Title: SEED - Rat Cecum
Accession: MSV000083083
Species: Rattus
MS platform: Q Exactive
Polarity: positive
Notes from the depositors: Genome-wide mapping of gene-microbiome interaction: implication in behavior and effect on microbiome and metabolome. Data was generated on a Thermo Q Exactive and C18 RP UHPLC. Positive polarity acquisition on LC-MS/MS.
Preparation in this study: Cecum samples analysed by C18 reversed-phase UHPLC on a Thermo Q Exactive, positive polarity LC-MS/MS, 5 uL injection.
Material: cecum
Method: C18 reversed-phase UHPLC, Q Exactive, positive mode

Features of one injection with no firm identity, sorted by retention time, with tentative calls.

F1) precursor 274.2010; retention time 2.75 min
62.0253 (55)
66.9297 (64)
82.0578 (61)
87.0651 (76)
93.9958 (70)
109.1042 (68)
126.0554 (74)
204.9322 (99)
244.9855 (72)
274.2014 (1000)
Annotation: Best ion formula, uncertain: C14H28NO4+. A better scan would help confirm this.

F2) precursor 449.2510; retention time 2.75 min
150.1932 (6)
167.9534 (6)
204.2173 (6)
431.2402 (115) C23H36NaO6+
432.2444 (15)
449.2510 (1000) precursor
Annotation: Best ion formula, uncertain: C23H38NaO7+.

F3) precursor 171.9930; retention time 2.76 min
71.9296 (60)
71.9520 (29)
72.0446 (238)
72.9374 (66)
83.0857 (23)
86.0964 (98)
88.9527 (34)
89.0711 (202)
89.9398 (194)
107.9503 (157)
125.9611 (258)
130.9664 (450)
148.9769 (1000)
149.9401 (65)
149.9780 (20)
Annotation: Reads as inorganic or metal-containing ion.

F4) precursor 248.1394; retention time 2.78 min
50.9075 (61)
55.0548 (122) C4H7+
82.0267 (61)
99.1269 (70)
101.0601 (331) C5H9O2+
148.1123 (981) C10H14N+
212.1188 (109) C13H14N3+
230.1291 (882) C13H16N3O+
248.1397 (1000) precursor
Annotation: Likely formula C13H17N3O2 ([M+H]+, ion C13H18N3O2+). A better scan would help confirm this.
Candidates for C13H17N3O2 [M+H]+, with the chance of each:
  18% OC12ONC(c3ccccn3)C1N1CCC2CC1
  7% Cc1[nH]nc2[nH]c(=O)cc(C3CCC(O)CC3)c12
  75% other

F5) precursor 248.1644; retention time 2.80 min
55.0547 (51) C4H7+
55.0594 (36)
83.0493 (63) C5H7O+
95.0126 (40) C5H3O2+
101.0599 (205) C5H9O2+
148.1119 (637) C10H14N+
173.0805 (46)
201.1274 (43) C14H17O+
215.0586 (44)
230.1284 (76)
248.1642 (1000) precursor
Annotation: Best ion formula, uncertain: C15H22NO2+.

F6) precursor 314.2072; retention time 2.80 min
84.0557 (67) C3H6N3+
110.0594 (8)
110.9408 (10)
149.0919 (10)
172.1080 (371) C7H14N3O2+
314.2067 (1000) precursor
Annotation: Likely formula C15H27N3O4 ([M+H]+, ion C15H28N3O4+).
Candidates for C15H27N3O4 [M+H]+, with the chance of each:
  16% CC(C)=CCCC(C(=O)O)C1CN(CC(O)CCO)C(=N)N1
  84% other

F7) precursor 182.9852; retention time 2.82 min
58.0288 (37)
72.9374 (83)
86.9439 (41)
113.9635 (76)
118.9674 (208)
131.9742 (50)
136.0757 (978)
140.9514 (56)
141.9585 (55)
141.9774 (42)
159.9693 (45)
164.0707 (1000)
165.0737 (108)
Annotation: Reads as inorganic or metal-containing ion. A better scan would help confirm this.

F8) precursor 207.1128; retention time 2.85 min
84.9597 (187)
96.1156 (21)
102.9705 (34)
108.0804 (29)
143.9971 (85)
147.0799 (27)
149.0604 (29)
161.0967 (28)
165.1021 (1000) C9H13N2O+
190.1231 (23)
207.1130 (649) precursor
Annotation: Likely formula C11H14N2O2 ([M+H]+, ion C11H15N2O2+).

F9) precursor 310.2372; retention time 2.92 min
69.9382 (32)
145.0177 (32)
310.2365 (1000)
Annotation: Best ion formula, uncertain: C18H32NO3+. A better scan would help confirm this.

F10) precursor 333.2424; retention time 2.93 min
65.8939 (29)
107.0856 (66) C8H11+
121.1010 (54) C9H13+
133.0316 (53)
178.0064 (42)
240.1592 (66)
253.1944 (37) C19H25+
267.1682 (36)
267.2100 (49) C20H27+
285.2217 (67) C20H29O+
326.2648 (42)
333.2433 (1000) precursor
Annotation: Best ion formula, uncertain: C21H33O3+.

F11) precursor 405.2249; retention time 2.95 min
387.2137 (113) C21H32NaO5+
388.2182 (18)
405.2246 (1000) precursor
Annotation: Likely formula C21H34O6 ([M+Na]+, ion C21H34NaO6+).
Candidates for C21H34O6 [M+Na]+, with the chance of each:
  16% Sarcostin, CC(O)C1(O)CCC2(O)C3(O)CC=C4CC(O)CCC4(C)C3CC(O)C12C
  3% CC(O)C1(O)CCC2(O)C3CC=C4CC(O)CCC4(C)C3C(O)C2(O)C1C
  81% other

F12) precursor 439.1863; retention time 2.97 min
51.9203 (27)
72.0810 (303) C4H10N+
201.0546 (1000) C12H9O3+
202.0574 (54)
256.0598 (654) C14H10NO4+
257.0623 (68)
265.0869 (43) C17H13O3+
291.0629 (50)
298.1063 (150) C17H16NO4+
308.1959 (32)
323.0922 (362) C19H15O5+
324.0945 (53)
422.1597 (417) C24H24NO6+
439.1849 (678) precursor
Annotation: Likely formula C24H26N2O6 ([M+H]+, ion C24H27N2O6+).

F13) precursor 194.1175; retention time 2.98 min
55.0546 (15)
58.0656 (203) C3H8N+
70.9423 (13)
71.9522 (136)
98.0599 (19)
107.0490 (23) C7H7O+
111.9682 (45)
112.9782 (44)
129.9785 (22)
130.9888 (63)
135.0440 (549) C8H7O2+
136.0480 (24)
138.1273 (52) C9H16N+
166.1225 (26) C10H16NO+
177.0583 (11)
194.1174 (1000) precursor
Annotation: Likely formula C11H16NO2 ([M]+, ion C11H16NO2+).
Candidates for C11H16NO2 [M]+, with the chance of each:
  48% (4-carboxyphenyl)methyl-trimethylazanium, C[N+](C)(C)Cc1ccc(C(=O)O)cc1
  3% (3-carboxyphenyl)methyl-trimethylazanium, C[N+](C)(C)Cc1cccc(C(=O)O)c1
  49% other

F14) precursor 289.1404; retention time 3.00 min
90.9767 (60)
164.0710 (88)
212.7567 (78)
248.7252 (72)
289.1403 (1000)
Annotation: Best ion formula, uncertain: C15H22NaO4+. Another ion of the same compound would help confirm this.

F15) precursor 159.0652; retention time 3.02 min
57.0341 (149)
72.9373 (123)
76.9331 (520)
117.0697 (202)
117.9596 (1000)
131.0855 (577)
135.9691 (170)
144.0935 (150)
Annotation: Best ion formula, uncertain: C7H11O4+. A better scan would help confirm this.

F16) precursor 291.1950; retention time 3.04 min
55.0184 (45) C3H3O+
57.0339 (81) C3H5O+
67.0547 (50) C5H7+
79.0544 (47) C6H7+
81.0699 (111) C6H9+
91.0544 (57) C7H7+
102.8517 (41)
107.0493 (50) C7H7O+
107.0858 (55) C8H11+
109.0648 (255) C7H9O+
131.0857 (78) C10H11+
135.0806 (421) C9H11O+
138.0134 (44)
145.1009 (181) C11H13+
149.0963 (69) C10H13O+
157.1009 (52) C12H13+
161.0963 (92) C11H13O+
166.0863 (1000)
189.1290 (57)
217.1590 (173) C15H21O+
221.2093 (42)
231.2691 (49)
239.2509 (45)
273.1849 (107) C18H25O2+
291.1953 (596) precursor
Annotation: Ion formula C18H27O3+; adduct and structure open.

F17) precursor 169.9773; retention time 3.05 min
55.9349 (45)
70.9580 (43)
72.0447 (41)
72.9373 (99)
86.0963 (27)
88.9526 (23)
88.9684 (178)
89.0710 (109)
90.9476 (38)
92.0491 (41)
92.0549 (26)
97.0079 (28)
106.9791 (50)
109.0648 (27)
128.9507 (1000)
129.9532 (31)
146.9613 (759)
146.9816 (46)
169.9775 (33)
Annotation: Reads as inorganic or metal-containing ion.

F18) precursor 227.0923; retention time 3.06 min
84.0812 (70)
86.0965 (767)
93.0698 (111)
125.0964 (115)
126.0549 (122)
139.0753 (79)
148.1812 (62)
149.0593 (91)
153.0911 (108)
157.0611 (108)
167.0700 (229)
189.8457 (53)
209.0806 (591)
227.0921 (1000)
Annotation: Losses from the precursor: H2O to 209.0806, C2H2O3 to 153.0911. Fragments with one fitting formula: 157.0611 C6H9N2O3+, 125.0964 C8H13O+, 93.0698 C7H9+, 84.0812 C5H10N+. No formula scored well. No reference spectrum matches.

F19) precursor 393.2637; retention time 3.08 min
81.0701 (43) C6H9+
95.0855 (38) C7H11+
105.0697 (35) C8H9+
107.0857 (118) C8H11+
109.1009 (45) C8H13+
119.0860 (34) C9H11+
125.0961 (39) C8H13O+
133.1014 (122) C10H13+
135.1165 (44) C10H15+
145.1009 (41) C11H13+
147.1165 (37) C11H15+
157.1010 (39) C12H13+
159.1165 (57) C12H15+
169.1013 (42) C13H13+
183.1167 (40) C14H15+
185.1328 (48) C14H17+
187.1115 (42) C13H15O+
187.1483 (37) C14H19+
195.1168 (38) C15H15+
213.1292 (37)
295.2062 (88) C21H27O+
309.2209 (56) C22H29O+
311.2350 (46)
321.2192 (93)
327.2317 (40) C22H31O2+
339.2319 (56) C23H31O2+
375.2531 (53) C23H35O4+
393.2640 (1000) precursor
Annotation: Likely formula C23H36O5 ([M+H]+, ion C23H37O5+).
